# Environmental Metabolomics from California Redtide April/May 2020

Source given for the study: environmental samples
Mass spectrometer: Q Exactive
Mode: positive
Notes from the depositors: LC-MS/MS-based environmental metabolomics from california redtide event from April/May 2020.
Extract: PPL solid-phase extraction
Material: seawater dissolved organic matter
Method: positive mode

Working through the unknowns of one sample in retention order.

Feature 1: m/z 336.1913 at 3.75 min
84.0449 27
84.0814 75 C5H10N+
86.0970 414 C5H12N+
118.0866 23
120.0810 999 C8H10N+
129.1023 81 C6H13N2O+
143.1183 31
157.1337 28
191.1182 319 C11H15N2O+
219.1133 74 C12H15N2O2+
223.1079 90 C11H15N2O3+
233.1648 163 C14H21N2O+
261.1600 41 C15H21N2O2+
265.1566 27
Call: [M+H]+ of C17H25N3O4; a weak lead is Leu-Phe-Gly, CC(C)CC(N)C(=O)NC(Cc1ccccc1)C(=O)NCC(=O)O or something close to it. Likely class: Polypeptides. Estimated probability 0.52.
Chance of each structure for C17H25N3O4 [M+H]+: Leu-Phe-Gly, CC(C)CC(N)C(=O)NC(Cc1ccccc1)C(=O)NCC(=O)O, p=38%; Ile-Phe-Gly, CCC(C)C(N)C(=O)NC(Cc1ccccc1)C(=O)NCC(=O)O, p=7%; not listed, p=55%

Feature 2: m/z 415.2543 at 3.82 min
84.0450 183 C4H6NO+
84.0814 186 C5H10N+
86.0970 999 C5H12N+
89.0602 503 C4H9O2+
102.0553 159 C4H8NO2+
110.0717 115 C5H8N3+
120.0810 87 C8H10N+
129.1024 149 C6H13N2O+
132.1020 183 C6H14NO2+
133.0859 284 C6H13O3+
171.1492 127 C9H19N2O+
185.1649 158 C10H21N2O+
203.1027 165 C8H15N2O4+
215.1391 177 C10H19N2O3+
Call: Tentative composition C19H35N4O6+. This ion alone may not settle the call. Estimated probability 0.85.

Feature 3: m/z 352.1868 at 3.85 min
84.0451 33
84.0814 47 C5H10N+
86.0970 155 C5H12N+
87.0558 80 C3H7N2O+
114.0916 95 C6H12NO+
120.0810 185 C8H10N+
129.1024 50 C6H13N2O+
136.0765 75 C8H10NO+
154.0838 70
159.1128 999 C7H15N2O2+
166.0863 149 C9H12NO2+
187.1078 201 C8H15N2O3+
239.1364 233
253.1512 36
Call: Likely formula C17H25N3O5 ([M+H]+, ion C17H26N3O5+). Likely class: Polypeptides. Estimated probability 1.00.
Chance of each structure for C17H25N3O5 [M+H]+: Ser-Val-Phe, CC(C)C(NC(=O)C(N)CO)C(=O)NC(Cc1ccccc1)C(=O)O, p=24%; Val-Ser-Phe, CC(C)C(N)C(=O)NC(CO)C(=O)NC(Cc1ccccc1)C(=O)O, p=4%; not listed, p=72%

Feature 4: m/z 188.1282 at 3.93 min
79.0548 100 C6H7+
83.0861 125 C6H11+
93.0704 51 C7H9+
97.1016 275 C7H13+
107.0859 360 C8H11+
111.0807 44 C7H11O+
124.1122 146 C8H14N+
125.0962 391 C8H13O+
135.0805 249 C9H11O+
142.1226 199 C8H16NO+
152.1069 151 C9H14NO+
153.0909 215 C9H13O2+
170.1175 999 C9H16NO2+
171.1014 51 C9H15O3+
Call: Tentatively 9-amino-9-oxononanoic acid, NC(=O)CCCCCCCC(=O)O (C9H17NO3, [M+H]+). Likely class: Fatty Acyls. Estimated probability 0.53.
Chance of each structure for C9H17NO3 [M+H]+: 9-amino-9-oxononanoic acid, NC(=O)CCCCCCCC(=O)O, p=53%; 8-amino-7-oxononanoic acid, CC(N)C(=O)CCCCCC(=O)O, p=7%; 8-amino-2-methyl-8-oxooctanoic acid, CC(CCCCCC(N)=O)C(=O)O, p=5%; not listed, p=35%

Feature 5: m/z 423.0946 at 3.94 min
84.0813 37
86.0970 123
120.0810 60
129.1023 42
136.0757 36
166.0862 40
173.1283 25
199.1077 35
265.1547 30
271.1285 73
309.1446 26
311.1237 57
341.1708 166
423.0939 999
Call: Fragments with one fitting formula: 136.0757 C8H10NO+, 129.1023 C6H13N2O+, 120.0810 C8H10N+, 86.0970 C5H12N+, 84.0813 C5H10N+. Possible markers: 136.0757 (tyrosine immonium), 120.0810 (phenylalanine immonium), 86.0970 (leucine or isoleucine immonium).

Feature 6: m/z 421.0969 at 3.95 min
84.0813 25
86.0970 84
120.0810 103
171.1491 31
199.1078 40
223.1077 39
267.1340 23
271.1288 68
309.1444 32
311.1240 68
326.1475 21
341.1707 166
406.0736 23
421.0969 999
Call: Fragments with one fitting formula: 171.1491 C9H19N2O+, 120.0810 C8H10N+, 86.0970 C5H12N+, 84.0813 C5H10N+. Possible markers: 120.0810 (phenylalanine immonium), 86.0970 (leucine or isoleucine immonium).

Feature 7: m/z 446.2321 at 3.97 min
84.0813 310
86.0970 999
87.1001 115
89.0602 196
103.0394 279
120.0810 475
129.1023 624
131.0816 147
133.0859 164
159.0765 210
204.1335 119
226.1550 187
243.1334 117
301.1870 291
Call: Fragments with one fitting formula: 159.0765 C6H11N2O3+, 133.0859 C6H13O3+, 131.0816 C5H11N2O2+, 129.1023 C6H13N2O+, 120.0810 C8H10N+, 103.0394 C4H7O3+, 89.0602 C4H9O2+, 86.0970 C5H12N+, 84.0813 C5H10N+. Possible markers: 133.0859 (polyethylene glycol unit), 120.0810 (phenylalanine immonium), 89.0602 (polyethylene glycol unit). Ranked ion formulas (unconfirmed): C20H36N3O6S+, score 0.15.

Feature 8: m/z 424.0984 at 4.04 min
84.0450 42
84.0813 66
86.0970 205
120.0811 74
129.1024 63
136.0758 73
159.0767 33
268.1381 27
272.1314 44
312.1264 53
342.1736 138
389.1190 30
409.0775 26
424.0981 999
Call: Fragments with one fitting formula: 159.0767 C6H11N2O3+, 136.0758 C8H10NO+, 129.1024 C6H13N2O+, 120.0811 C8H10N+, 86.0970 C5H12N+, 84.0813 C5H10N+, 84.0450 C4H6NO+. Possible markers: 136.0758 (tyrosine immonium), 120.0811 (phenylalanine immonium), 86.0970 (leucine or isoleucine immonium).

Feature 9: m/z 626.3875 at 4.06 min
86.0970 213 C5H12N+
120.0810 71 C8H10N+
127.0866 100 C6H11N2O+
129.1022 87 C6H13N2O+
155.0815 999 C7H11N2O2+
161.0919 77 C6H13N2O3+
171.1128 92 C8H15N2O2+
185.1651 81 C10H21N2O+
226.1551 189 C11H20N3O2+
254.1497 670 C12H20N3O3+
297.1916 132
325.1871 248
414.2347 815 C18H32N5O6+
466.3027 87 C23H40N5O5+
Call: Tentative composition C29H52N7O8+. Estimated probability 0.65.

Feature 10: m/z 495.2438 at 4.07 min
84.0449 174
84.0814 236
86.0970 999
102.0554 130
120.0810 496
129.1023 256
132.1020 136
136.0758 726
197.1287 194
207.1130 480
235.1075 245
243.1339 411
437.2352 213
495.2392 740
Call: Fragments with one fitting formula: 136.0758 C8H10NO+, 132.1020 C6H14NO2+, 129.1023 C6H13N2O+, 120.0810 C8H10N+, 102.0554 C4H8NO2+, 86.0970 C5H12N+, 84.0814 C5H10N+, 84.0449 C4H6NO+. Possible markers: 136.0758 (tyrosine immonium), 120.0810 (phenylalanine immonium), 86.0970 (leucine or isoleucine immonium).

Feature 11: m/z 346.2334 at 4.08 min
84.0450 30
84.0812 26
86.0970 257 C5H12N+
101.0714 138 C4H9N2O+
120.0810 36
142.1226 60 C8H16NO+
143.1178 58 C7H15N2O+
187.1441 999 C9H19N2O2+
215.1390 221 C10H19N2O3+
245.1861 24
265.1067 22
293.1013 21
311.1120 40
346.2357 21 C16H32N3O5+ precursor
Call: [M+H]+ of C16H31N3O5; a weak lead is Thr-Ile-Leu, CCC(C)C(NC(=O)C(N)C(C)O)C(=O)NC(CC(C)C)C(=O)O or something close to it. Likely class: Polypeptides. Estimated probability 0.51.
Chance of each structure for C16H31N3O5 [M+H]+: Thr-Ile-Leu, CCC(C)C(NC(=O)C(N)C(C)O)C(=O)NC(CC(C)C)C(=O)O, p=9%; Thr-Ile-Ile, CCC(C)C(NC(=O)C(NC(=O)C(N)C(C)O)C(C)CC)C(=O)O, p=5%; Thr-Leu-Leu, CC(C)CC(NC(=O)C(CC(C)C)NC(=O)C(N)C(C)O)C(=O)O, p=5%; Thr-Leu-Ile, CCC(C)C(NC(=O)C(CC(C)C)NC(=O)C(N)C(C)O)C(=O)O, p=4%; not listed, p=77%

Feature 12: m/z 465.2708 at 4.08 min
84.0450 74 C4H6NO+
86.0970 533 C5H12N+
102.0553 56 C4H8NO2+
120.0810 999 C8H10N+
129.0660 64 C5H9N2O2+
157.1335 72 C8H17N2O+
185.1285 65 C9H17N2O2+
185.1648 89 C10H21N2O+
197.1287 99 C10H17N2O2+
213.1597 60 C11H21N2O2+
215.1390 288 C10H19N2O3+
223.1077 264 C11H15N2O3+
243.1338 74 C11H19N2O4+
253.1182 81 C12H17N2O4+
Call: Tentative composition C23H37N4O6+. Likely class: Polypeptides. Estimated probability 0.81.

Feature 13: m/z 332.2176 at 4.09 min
84.0813 28
86.0970 925 C5H12N+
87.0558 69 C3H7N2O+
120.0810 53 C8H10N+
128.1072 66 C7H14NO+
129.1025 30
132.1020 130 C6H14NO2+
173.1285 999 C8H17N2O2+
201.1233 312 C9H17N2O3+
219.1339 257 C9H19N2O4+
279.1220 24
297.0960 36
297.1318 26
332.2209 132 C15H30N3O5+ precursor
Call: [M+H]+ of C15H29N3O5; a weak lead is Leu-Ser-Ile, CCC(C)C(NC(=O)C(CO)NC(=O)C(N)CC(C)C)C(=O)O or something close to it. Estimated probability 0.51.
Chance of each structure for C15H29N3O5 [M+H]+: Ile-Ser-Ile, CCC(C)C(N)C(=O)NC(CO)C(=O)NC(C(=O)O)C(C)CC, p=11%; Leu-Ser-Leu, CC(C)CC(N)C(=O)NC(CO)C(=O)NC(CC(C)C)C(=O)O, p=6%; Ile-Ser-Leu, CCC(C)C(N)C(=O)NC(CO)C(=O)NC(CC(C)C)C(=O)O, p=4%; Leu-Ser-Ile, CCC(C)C(NC(=O)C(CO)NC(=O)C(N)CC(C)C)C(=O)O, p=4%; not listed, p=75%

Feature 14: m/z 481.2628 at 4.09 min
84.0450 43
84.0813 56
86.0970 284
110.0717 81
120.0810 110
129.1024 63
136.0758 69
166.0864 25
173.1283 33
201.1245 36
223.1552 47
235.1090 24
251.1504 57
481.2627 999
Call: Fragments with one fitting formula: 173.1283 C8H17N2O2+, 136.0758 C8H10NO+, 129.1024 C6H13N2O+, 120.0810 C8H10N+, 110.0717 C5H8N3+, 86.0970 C5H12N+, 84.0813 C5H10N+, 84.0450 C4H6NO+. Possible markers: 136.0758 (tyrosine immonium), 120.0810 (phenylalanine immonium), 110.0717 (histidine immonium).

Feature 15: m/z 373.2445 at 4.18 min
84.0450 36
84.0814 41 C5H10N+
86.0970 999 C5H12N+
129.1024 41 C6H13N2O+
131.1180 136 C6H15N2O+
132.1019 85 C6H14NO2+
143.1179 48 C7H15N2O+
157.1336 55 C8H17N2O+
196.1443 45 C10H18N3O+
197.1285 76 C10H17N2O2+
208.0967 37
225.1235 75 C11H17N2O3+
242.1499 261 C11H20N3O3+
243.1342 38
Call: [M+H]+ of C17H32N4O5; a weak lead is Gln-Leu-Ile, CCC(C)C(NC(=O)C(CC(C)C)NC(=O)C(N)CCC(N)=O)C(=O)O or something close to it. Likely class: Carboxylic acids and derivatives. Estimated probability 0.51.

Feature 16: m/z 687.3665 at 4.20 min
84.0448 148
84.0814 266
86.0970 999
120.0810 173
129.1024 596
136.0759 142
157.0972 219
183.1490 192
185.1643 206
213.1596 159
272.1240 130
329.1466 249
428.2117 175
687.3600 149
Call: Fragments with one fitting formula: 157.0972 C7H13N2O2+, 136.0759 C8H10NO+, 129.1024 C6H13N2O+, 120.0810 C8H10N+, 86.0970 C5H12N+, 84.0814 C5H10N+, 84.0448 C4H6NO+. Possible markers: 120.0810 (phenylalanine immonium), 86.0970 (leucine or isoleucine immonium), 84.0814 (lysine or pipecolate immonium).

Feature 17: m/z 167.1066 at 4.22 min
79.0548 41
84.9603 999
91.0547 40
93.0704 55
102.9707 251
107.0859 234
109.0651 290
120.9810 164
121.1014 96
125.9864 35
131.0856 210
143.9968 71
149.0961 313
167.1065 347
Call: Composition C10H15O2+; not identified further. Much of the strong signal is not assigned to this ion.

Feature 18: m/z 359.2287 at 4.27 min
84.0450 47 C4H6NO+
84.0814 70 C5H10N+
86.0970 999 C5H12N+
120.0810 81 C8H10N+
129.1025 73 C6H13N2O+
132.1020 71 C6H14NO2+
141.1023 64 C7H13N2O+
143.1179 109 C7H15N2O+
155.1178 125 C8H15N2O+
166.0859 39
183.1130 160 C9H15N2O2+
200.1392 519 C9H18N3O2+
228.1342 176 C10H18N3O3+
324.1147 35
Call: [M+H]+ of C16H30N4O5; a weak lead is Asn-Leu-Ile, CCC(C)C(NC(=O)C(CC(C)C)NC(=O)C(N)CC(N)=O)C(=O)O or something close to it. Likely class: Polypeptides. Estimated probability 0.52.

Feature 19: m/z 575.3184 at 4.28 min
84.0813 126 C5H10N+
86.0970 493 C5H12N+
120.0809 231 C8H10N+
129.1023 118 C6H13N2O+
143.1179 70 C7H15N2O+
169.1335 999 C9H17N2O+
171.1126 80 C8H15N2O2+
191.1180 148 C11H15N2O+
197.1284 654 C10H17N2O2+
219.1130 101 C12H15N2O2+
268.1655 243 C13H22N3O3+
316.1656 102 C17H22N3O3+
357.2131 453 C16H29N4O5+
486.2708 73 C25H36N5O5+
Call: Tentative composition C28H43N6O7+. Estimated probability 0.53.

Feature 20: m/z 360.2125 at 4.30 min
86.0970 511 C5H12N+
88.0399 27
120.0811 34
132.1020 71 C6H14NO2+
138.0912 36
141.1022 78 C7H13N2O+
156.1020 66 C8H14NO2+
183.1127 106 C9H15N2O2+
184.0974 28
201.1234 999 C9H17N2O3+
229.1183 155 C10H17N2O4+
307.1174 33
325.1282 46
360.2178 116
Call: [M+H]+ of C16H29N3O6; a weak lead is Asp-Leu-Ile, CCC(C)C(NC(=O)C(CC(C)C)NC(=O)C(N)CC(=O)O)C(=O)O or something close to it. Likely class: Polypeptides. Estimated probability 0.51.
Chance of each structure for C16H29N3O6 [M+H]+: Asp-Ile-Ile, CCC(C)C(NC(=O)C(NC(=O)C(N)CC(=O)O)C(C)CC)C(=O)O, p=11%; Asp-Leu-Ile, CCC(C)C(NC(=O)C(CC(C)C)NC(=O)C(N)CC(=O)O)C(=O)O, p=8%; Asp-Leu-Leu, CC(C)CC(NC(=O)C(CC(C)C)NC(=O)C(N)CC(=O)O)C(=O)O, p=7%; Asp-Ile-Leu, CCC(C)C(NC(=O)C(N)CC(=O)O)C(=O)NC(CC(C)C)C(=O)O, p=7%; not listed, p=67%

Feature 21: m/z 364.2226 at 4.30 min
86.0970 99 C5H12N+
120.0810 133 C8H10N+
129.1023 22
166.0862 112 C9H12NO2+
171.1492 999 C9H19N2O+
199.1441 340 C10H19N2O2+
265.1545 63 C14H21N2O3+
Call: [M+H]+ of C19H29N3O4; probably Val-Val-Phe, CC(C)C(N)C(=O)NC(C(=O)NC(Cc1ccccc1)C(=O)O)C(C)C or a near isomer. Likely class: Polypeptides. Estimated probability 0.75.
Chance of each structure for C19H29N3O4 [M+H]+: Val-Val-Phe, CC(C)C(N)C(=O)NC(C(=O)NC(Cc1ccccc1)C(=O)O)C(C)C, p=75%; not listed, p=25%

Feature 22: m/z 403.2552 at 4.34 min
86.0970 999 C5H12N+
129.1024 75 C6H13N2O+
131.0815 62 C5H11N2O2+
132.1020 108 C6H14NO2+
143.1180 98 C7H15N2O+
157.1336 90 C8H17N2O+
159.0764 140 C6H11N2O3+
173.1284 210 C8H17N2O2+
187.1441 194 C9H19N2O2+
201.1235 98 C9H17N2O3+
203.1389 64 C9H19N2O3+
215.1390 54 C10H19N2O3+
245.1860 99 C12H25N2O3+
272.1605 151 C12H22N3O4+
Call: Tentative composition C18H35N4O6+. Estimated probability 0.60.

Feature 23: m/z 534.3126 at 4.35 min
84.0451 156
84.0813 251
86.0970 999
87.0446 264 C4H7O2+
89.0602 713 C4H9O2+
103.0394 986 C4H7O3+
110.0716 125
120.0811 285
129.1025 290
133.0861 466 C6H13O3+
136.0760 138
143.1183 115
173.1290 250
201.1232 240
Call: Tentative composition C22H48NO13+. Estimated probability 0.54.

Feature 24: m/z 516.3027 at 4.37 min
84.0814 101 C5H10N+
86.0970 999 C5H12N+
102.0555 80 C4H8NO2+
129.1024 126 C6H13N2O+
132.1021 134 C6H14NO2+
143.1178 124 C7H15N2O+
157.1334 119 C8H17N2O+
185.1287 87 C9H17N2O2+
185.1649 302 C10H21N2O+
201.1229 97 C9H17N2O3+
213.1598 127 C11H21N2O2+
215.1391 85 C10H19N2O3+
243.1339 97 C11H19N2O4+
286.1398 160 C12H20N3O5+
Call: Likely formula C23H41N5O8 ([M+H]+, ion C23H42N5O8+). Estimated probability 0.74.

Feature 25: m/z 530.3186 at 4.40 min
84.0449 96 C4H6NO+
84.0814 106 C5H10N+
86.0970 999 C5H12N+
102.0554 97 C4H8NO2+
120.0810 116 C8H10N+
129.1023 111 C6H13N2O+
143.1179 253 C7H15N2O+
171.1130 198 C8H15N2O2+
185.1648 227 C10H21N2O+
201.1233 280 C9H17N2O3+
213.1595 126 C11H21N2O2+
215.1394 105 C10H19N2O3+
229.1182 126 C10H17N2O4+
300.1552 130 C13H22N3O5+
Call: Likely formula C24H43N5O8 ([M+H]+, ion C24H44N5O8+). Estimated probability 0.81.

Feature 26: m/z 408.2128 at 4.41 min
84.0450 170 C4H6NO+
84.0813 98 C5H10N+
86.0970 999 C5H12N+
102.0553 86 C4H8NO2+
120.0810 680 C8H10N+
129.0659 149 C5H9N2O2+
129.1023 103 C6H13N2O+
166.0863 516 C9H12NO2+
170.1175 77 C9H16NO2+
197.1285 359 C10H17N2O2+
199.1801 110 C11H23N2O+
215.1389 570 C10H19N2O3+
225.1236 76 C11H17N2O3+
243.1335 112 C11H19N2O4+
Call: [M+H]+ of C20H29N3O6; a weak lead is Glu-Ile-Phe, CCC(C)C(NC(=O)C(N)CCC(=O)O)C(=O)NC(Cc1ccccc1)C(=O)O or something close to it. Likely class: Polypeptides. Estimated probability 0.53.
Chance of each structure for C20H29N3O6 [M+H]+: Glu-Leu-Phe, CC(C)CC(NC(=O)C(N)CCC(=O)O)C(=O)NC(Cc1ccccc1)C(=O)O, p=30%; Glu-Ile-Phe, CCC(C)C(NC(=O)C(N)CCC(=O)O)C(=O)NC(Cc1ccccc1)C(=O)O, p=28%; not listed, p=42%

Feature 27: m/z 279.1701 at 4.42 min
86.0970 999 C5H12N+
120.0810 323 C8H10N+
149.0237 22
166.0862 156 C9H12NO2+
219.0571 20
261.1133 21
279.1686 83 C15H23N2O3+ precursor
Call: [M+H]+ of C15H22N2O3; a weak lead is H-Leu-Phe-OH, CC(C)CC(N)C(=O)NC(Cc1ccccc1)C(=O)O or something close to it. Likely class: Carboxylic acids and derivatives. Estimated probability 0.52.
Chance of each structure for C15H22N2O3 [M+H]+: H-Leu-Phe-OH, CC(C)CC(N)C(=O)NC(Cc1ccccc1)C(=O)O, p=52%; H-Ile-Phe, CCC(C)C(N)C(=O)NC(Cc1ccccc1)C(=O)O, p=6%; not listed, p=42%

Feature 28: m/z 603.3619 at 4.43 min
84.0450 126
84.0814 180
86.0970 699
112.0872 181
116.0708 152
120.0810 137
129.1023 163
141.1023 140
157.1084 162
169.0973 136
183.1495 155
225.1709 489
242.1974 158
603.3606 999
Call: Fragments with one fitting formula: 169.0973 C8H13N2O2+, 157.1084 C6H13N4O+, 141.1023 C7H13N2O+, 129.1023 C6H13N2O+, 120.0810 C8H10N+, 116.0708 C5H10NO2+, 112.0872 C5H10N3+, 86.0970 C5H12N+, 84.0814 C5H10N+, 84.0450 C4H6NO+. Possible markers: 120.0810 (phenylalanine immonium), 86.0970 (leucine or isoleucine immonium), 84.0814 (lysine or pipecolate immonium).

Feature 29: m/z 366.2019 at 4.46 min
84.0815 39
86.0970 478 C5H12N+
87.0559 72 C3H7N2O+
120.0811 206 C8H10N+
128.1072 87 C7H14NO+
129.1021 39
154.0839 84
166.0862 181 C9H12NO2+
173.1285 999 C8H17N2O2+
201.1235 209 C9H17N2O3+
207.1128 43 C11H15N2O2+
253.1187 75 C12H17N2O4+
253.1521 274
349.1288 39
Call: [M+H]+ of C18H27N3O5; a weak lead is Ser-Leu-Phe, CC(C)CC(NC(=O)C(N)CO)C(=O)NC(Cc1ccccc1)C(=O)O or something close to it. Likely class: Polypeptides. Estimated probability 0.52.
Chance of each structure for C18H27N3O5 [M+H]+: Ser-Leu-Phe, CC(C)CC(NC(=O)C(N)CO)C(=O)NC(Cc1ccccc1)C(=O)O, p=26%; Ser-Ile-Phe, CCC(C)C(NC(=O)C(N)CO)C(=O)NC(Cc1ccccc1)C(=O)O, p=7%; not listed, p=67%
